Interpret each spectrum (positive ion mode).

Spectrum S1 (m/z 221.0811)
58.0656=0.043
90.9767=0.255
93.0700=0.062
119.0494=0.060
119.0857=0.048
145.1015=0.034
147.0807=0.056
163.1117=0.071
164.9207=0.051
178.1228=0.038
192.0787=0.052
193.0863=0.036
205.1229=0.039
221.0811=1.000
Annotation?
Best ion formula, uncertain: C12H13O4+. Retention time: 3.6 min.

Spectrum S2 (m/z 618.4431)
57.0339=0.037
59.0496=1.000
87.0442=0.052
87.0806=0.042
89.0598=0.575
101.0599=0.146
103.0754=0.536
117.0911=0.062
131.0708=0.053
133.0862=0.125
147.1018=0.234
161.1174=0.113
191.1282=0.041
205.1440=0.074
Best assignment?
Ion C29H64NO12+, likely [M+NH4]+ of C29H60O12; structure open. Likely class: Organooxygen compounds. (p = 0.85). Retention time: 3.7 min.
Peak formulas, by exact mass: 59.0496: C3H7O+ | 87.0442: C4H7O2+ | 87.0806: C5H11O+ | 89.0598: C4H9O2+ | 101.0599: C5H9O2+ | 103.0754: C5H11O2+ | 117.0911: C6H13O2+ | 131.0708: C6H11O3+ | 133.0862: C6H13O3+ | 147.1018: C7H15O3+ | 161.1174: C8H17O3+ | 191.1282: C9H19O4+ | 205.1440: C10H21O4+
Ranked candidates for C29H60O12 [M+NH4]+: CCCCCCOCCOCCOCCOCCOCCOCCOCCOCCOCCOCCOCCOC (44%) | none of these (56%)

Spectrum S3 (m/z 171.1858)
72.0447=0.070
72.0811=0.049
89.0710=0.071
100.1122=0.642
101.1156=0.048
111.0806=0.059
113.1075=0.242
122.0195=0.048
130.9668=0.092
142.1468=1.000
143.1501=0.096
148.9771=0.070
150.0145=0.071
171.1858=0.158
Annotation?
Ion C10H23N2+, likely [M+H]+ of C10H22N2; structure open. (p = 0.87). Retention time: 3.7 min.
Peak formulas, by exact mass: 72.0811: C4H10N+ loss of C6H13N | 100.1122: C6H14N+ loss of C4H9N | 113.1075: C6H13N2+ loss of C4H10 | 171.1858: C10H23N2+ precursor
Ranked candidates for C10H22N2 [M+H]+: N,N,N',N'-tetraethylethene-1,2-diamine, CCN(C=CN(CC)CC)CC (17%) | none of these (83%)

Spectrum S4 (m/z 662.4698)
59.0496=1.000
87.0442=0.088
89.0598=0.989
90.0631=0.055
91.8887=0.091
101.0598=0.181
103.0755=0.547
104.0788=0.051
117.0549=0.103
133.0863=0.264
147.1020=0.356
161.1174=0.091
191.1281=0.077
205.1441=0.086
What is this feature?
Best ion formula, uncertain: C31H68NO13+. Likely class: Organooxygen compounds. (p = 0.81). Retention time: 3.7 min.
Peak formulas, by exact mass: 59.0496: C3H7O+ | 87.0442: C4H7O2+ | 89.0598: C4H9O2+ | 101.0598: C5H9O2+ | 103.0755: C5H11O2+ | 117.0549: C5H9O3+ | 133.0863: C6H13O3+ | 147.1020: C7H15O3+ | 161.1174: C8H17O3+ | 191.1281: C9H19O4+ | 205.1441: C10H21O4+
Ranked candidates for C31H64O13 [M+NH4]+: CCCCCCOCCOCCOCCOCCOCCOCCOCCOCCOCCOCCOCCOCCOC (49%) | none of these (51%)

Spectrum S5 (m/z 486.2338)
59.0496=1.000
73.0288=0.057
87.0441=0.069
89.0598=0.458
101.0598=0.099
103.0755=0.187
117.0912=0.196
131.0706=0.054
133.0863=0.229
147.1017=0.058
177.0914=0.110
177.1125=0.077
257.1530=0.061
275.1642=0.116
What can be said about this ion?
Ion C23H36NO10+, likely [M+NH4]+ of C23H32O10; structure open. A better scan would help confirm this. (p = 0.91). Retention time: 3.6 min.
Peak formulas, by exact mass: 59.0496: C3H7O+ | 73.0288: C3H5O2+ | 87.0441: C4H7O2+ | 89.0598: C4H9O2+ | 101.0598: C5H9O2+ | 103.0755: C5H11O2+ | 117.0912: C6H13O2+ | 131.0706: C6H11O3+ | 133.0863: C6H13O3+ | 147.1017: C7H15O3+ | 177.0914: C11H13O2+ | 177.1125: C8H17O4+ | 275.1642: C17H23O3+

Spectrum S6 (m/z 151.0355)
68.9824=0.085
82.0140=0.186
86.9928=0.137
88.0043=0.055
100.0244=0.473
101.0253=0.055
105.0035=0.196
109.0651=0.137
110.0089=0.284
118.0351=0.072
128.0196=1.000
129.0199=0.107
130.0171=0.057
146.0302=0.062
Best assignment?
Reads as magnesium adduct ion (MgC5H7N2O2+). (p = 0.79). Retention time: 3.7 min.

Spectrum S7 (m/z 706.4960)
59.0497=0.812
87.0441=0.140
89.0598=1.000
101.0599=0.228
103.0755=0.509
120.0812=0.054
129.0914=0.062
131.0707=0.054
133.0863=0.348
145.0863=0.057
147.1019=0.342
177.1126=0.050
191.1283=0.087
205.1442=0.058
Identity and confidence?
Best ion formula, uncertain: C33H72NO14+. (p = 0.53). Retention time: 3.7 min.
Peak formulas, by exact mass: 59.0497: C3H7O+ | 87.0441: C4H7O2+ | 89.0598: C4H9O2+ | 101.0599: C5H9O2+ | 103.0755: C5H11O2+ | 129.0914: C7H13O2+ | 131.0707: C6H11O3+ | 133.0863: C6H13O3+ | 145.0863: C7H13O3+ | 147.1019: C7H15O3+ | 177.1126: C8H17O4+ | 191.1283: C9H19O4+ | 205.1442: C10H21O4+
Ranked candidates for C33H68O14 [M+NH4]+: CCCCCCOCCOCCOCCOCCOCCOCCOCCOCCOCCOCCOCCOCCOCCOC (in silico) (12%) | none of these (88%)

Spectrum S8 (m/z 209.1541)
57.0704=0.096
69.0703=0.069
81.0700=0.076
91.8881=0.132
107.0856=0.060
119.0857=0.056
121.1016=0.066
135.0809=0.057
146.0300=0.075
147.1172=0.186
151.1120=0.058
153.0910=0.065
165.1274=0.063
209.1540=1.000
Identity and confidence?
Ion C13H21O2+, likely [M+H]+ of C13H20O2; structure open. (p = 0.85). Retention time: 3.7 min.
Peak formulas, by exact mass: 57.0704: C4H9+ | 69.0703: C5H9+ | 81.0700: C6H9+ | 107.0856: C8H11+ | 119.0857: C9H11+ loss of C4H10O2 | 121.1016: C9H13+ loss of C4H8O2 | 135.0809: C9H11O+ loss of C4H10O | 147.1172: C11H15+ loss of C2H6O2 | 151.1120: C10H15O+ loss of C3H6O | 153.0910: C9H13O2+ loss of C4H8 | 165.1274: C11H17O+ loss of C2H4O | 209.1540: C13H21O2+ precursor
Ranked candidates for C13H20O2 [M+H]+: CC(=O)C=CC12OC1(C)CCCC2(C)C (19%) | 8-(3-methylbut-2-enyl)-1,4-dioxaspiro[4.5]dec-6-ene, CC(C)=CCC1C=CC2(CC1)OCCO2 (10%) | 8-ethylidene-7,9,9-trimethyl-1,4-dioxaspiro[4.5]dec-6-ene, CC=C1C(C)=CC2(CC1(C)C)OCCO2 (3%) | none of these (68%)

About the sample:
Organism: Homo sapiens
Mass spectrometer: Q Exactive
Study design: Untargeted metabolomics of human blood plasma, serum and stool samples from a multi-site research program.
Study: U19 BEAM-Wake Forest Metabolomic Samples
